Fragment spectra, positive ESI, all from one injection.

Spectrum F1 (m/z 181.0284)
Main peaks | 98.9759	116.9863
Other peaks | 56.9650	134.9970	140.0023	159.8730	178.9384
Reads as inorganic or metal-containing ion. (p = 0.80). RT 36 s. CE 35.

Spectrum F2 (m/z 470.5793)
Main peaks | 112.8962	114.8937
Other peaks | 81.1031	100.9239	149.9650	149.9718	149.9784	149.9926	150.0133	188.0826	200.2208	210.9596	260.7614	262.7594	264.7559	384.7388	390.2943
Reads as inorganic or metal-containing ion. (p = 0.80). RT 43 s. CE 35.

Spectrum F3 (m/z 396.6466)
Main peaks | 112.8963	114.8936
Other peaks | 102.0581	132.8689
Reads as inorganic or metal-containing ion. (p = 0.65). RT 43 s. CE 35.

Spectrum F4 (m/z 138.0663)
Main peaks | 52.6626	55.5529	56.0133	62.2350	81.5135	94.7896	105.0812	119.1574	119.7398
Ion formula C6H8N3O+; adduct and structure open. Some main peaks are unassigned, so the spectrum may be mixed. RT 35 s. CE 35.

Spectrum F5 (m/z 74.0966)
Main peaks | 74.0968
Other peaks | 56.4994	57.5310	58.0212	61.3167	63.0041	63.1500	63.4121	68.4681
Ion formula probably C4H12N+. May be an in-source fragment. RT 44 s. CE 35.

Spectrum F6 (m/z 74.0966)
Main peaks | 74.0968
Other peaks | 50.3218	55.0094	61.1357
Ion formula C4H12N+; adduct and structure open. May be an in-source fragment. RT 34 s. CE 35.

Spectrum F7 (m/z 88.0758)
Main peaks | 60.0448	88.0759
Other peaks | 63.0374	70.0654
C4H10NO+; most likely C4H9NO as [M+H]+. No structure assigned. (p = 0.84). RT 37 s. CE 35.
Structure candidates for C4H9NO [M+H]+, most likely first: N-ethylacetamide, CCNC(C)=O (30%); Butyramide, CCCC(N)=O (13%); none of these (57%)
Peaks: 88.0759 C4H10NO+ precursor; 70.0654 C4H8N+ (H2O lost); 60.0448 C2H6NO+ (C2H4 lost)

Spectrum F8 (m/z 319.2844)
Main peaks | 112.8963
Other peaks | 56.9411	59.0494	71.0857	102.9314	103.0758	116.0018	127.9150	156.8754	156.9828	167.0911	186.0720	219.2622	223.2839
Unassigned. RT 36 s. CE 35.

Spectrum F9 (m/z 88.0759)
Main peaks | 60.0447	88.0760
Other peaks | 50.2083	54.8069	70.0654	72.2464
C4H10NO+; most likely C4H9NO as [M+H]+. No structure assigned. (p = 0.78). RT 43 s. CE 35.
Structure candidates for C4H9NO [M+H]+, most likely first: N-ethylacetamide, CCNC(C)=O (27%); Butyramide, CCCC(N)=O (8%); none of these (65%)
Peaks: 88.0760 C4H10NO+ precursor; 70.0654 C4H8N+ (H2O lost); 60.0447 C2H6NO+ (C2H4 lost)

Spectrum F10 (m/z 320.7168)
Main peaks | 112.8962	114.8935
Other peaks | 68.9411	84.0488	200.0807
Reads as inorganic or metal-containing ion. (p = 0.65). RT 42 s. CE 35.

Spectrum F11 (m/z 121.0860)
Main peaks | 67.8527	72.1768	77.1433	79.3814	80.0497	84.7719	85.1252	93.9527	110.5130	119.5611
Ion formula probably C5H13O3+. A better scan would help confirm this. Some main peaks are unassigned, so the spectrum may be mixed. RT 37 s. CE 35.

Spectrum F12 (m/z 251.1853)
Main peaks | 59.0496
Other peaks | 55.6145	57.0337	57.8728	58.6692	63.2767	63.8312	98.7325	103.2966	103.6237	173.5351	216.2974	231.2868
Ion formula C12H27O5+; adduct and structure open. (p = 0.91). RT 34 s. CE 35.
Structure candidates for C12H26O5 [M+H]+, most likely first: Tetrapropylene glycol, CC(O)COC(C)COC(C)COC(C)CO (41%); CC(O)COC(C)COCC(C)OCC(C)O (20%); CCC(O)OC(C)COCC(C)OC(O)CC (7%); none of these (32%)
Peaks: 59.0496 C3H7O+; 57.0337 C3H5O+

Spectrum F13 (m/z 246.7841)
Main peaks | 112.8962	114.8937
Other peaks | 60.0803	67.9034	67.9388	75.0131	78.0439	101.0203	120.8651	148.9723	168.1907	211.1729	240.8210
Reads as inorganic or metal-containing ion. A better scan would help confirm this. (p = 0.78). RT 43 s. CE 35.

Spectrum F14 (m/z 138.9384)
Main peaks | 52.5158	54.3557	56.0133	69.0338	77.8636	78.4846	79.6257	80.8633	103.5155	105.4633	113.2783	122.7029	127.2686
Ion formula probably C4HClNaS+. A better scan would help confirm this. Some main peaks are unassigned, so the spectrum may be mixed. The spectrum may be mixed. RT 43 s. CE 35.

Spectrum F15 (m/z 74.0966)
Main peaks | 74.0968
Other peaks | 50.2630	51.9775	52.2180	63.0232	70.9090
Ion formula probably C4H12N+. RT 39 s. CE 35.

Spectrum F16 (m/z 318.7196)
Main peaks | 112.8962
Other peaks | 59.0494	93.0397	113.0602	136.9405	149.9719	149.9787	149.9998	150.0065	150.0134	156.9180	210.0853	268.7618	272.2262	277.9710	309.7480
Reads as inorganic or metal-containing ion. (p = 0.80) The spectrum may be mixed. RT 41 s. CE 35.

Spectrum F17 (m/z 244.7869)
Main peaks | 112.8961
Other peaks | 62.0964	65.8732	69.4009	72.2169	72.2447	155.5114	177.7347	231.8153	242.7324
Reads as inorganic or metal-containing ion. A better scan would help confirm this. (p = 0.78). RT 38 s. CE 35.

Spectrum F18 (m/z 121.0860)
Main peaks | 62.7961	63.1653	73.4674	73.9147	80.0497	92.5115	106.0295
Ion formula probably C5H13O3+. Some main peaks are unassigned, so the spectrum may be mixed. RT 43 s. CE 35.

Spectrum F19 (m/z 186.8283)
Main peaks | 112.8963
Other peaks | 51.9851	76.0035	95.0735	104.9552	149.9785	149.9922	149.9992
Reads as inorganic or metal-containing ion. (p = 0.80). RT 40 s. CE 35.

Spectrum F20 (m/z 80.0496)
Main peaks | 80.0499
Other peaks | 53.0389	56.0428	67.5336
Ion formula C5H6N+; adduct and structure open. (p = 0.99). RT 44 s. CE 35.
Peaks: 80.0499 C5H6N+ precursor; 53.0389 C4H5+ (HCN lost)

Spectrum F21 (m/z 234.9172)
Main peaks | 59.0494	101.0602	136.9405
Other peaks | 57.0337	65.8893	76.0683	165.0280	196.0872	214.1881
Neutral losses: H3PO4 to 136.9405. The spectrum may be mixed. RT 41 s. CE 35.

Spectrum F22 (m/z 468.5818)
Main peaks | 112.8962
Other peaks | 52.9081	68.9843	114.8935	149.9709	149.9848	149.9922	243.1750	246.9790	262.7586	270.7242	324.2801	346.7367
Reads as inorganic or metal-containing ion. (p = 0.80). RT 38 s. CE 35.

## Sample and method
Sample origin: Vibrio cholerae
Acquired on: Thermo Fusion Orbitrap
Study design: Vibrio cholerae wild type and mutants lacking (p)ppGpp synthesis/hydrolysis genes and/or dksA were profiled by untargeted metabolomics to understand increased beta-lactam sensitivity. Mutant metabolomes are compared with the wild type N16961 to find changes in cell wall and membrane metabolites.
Method: hilic pos
Material: bacterial cells
Strain: N16961 background
Run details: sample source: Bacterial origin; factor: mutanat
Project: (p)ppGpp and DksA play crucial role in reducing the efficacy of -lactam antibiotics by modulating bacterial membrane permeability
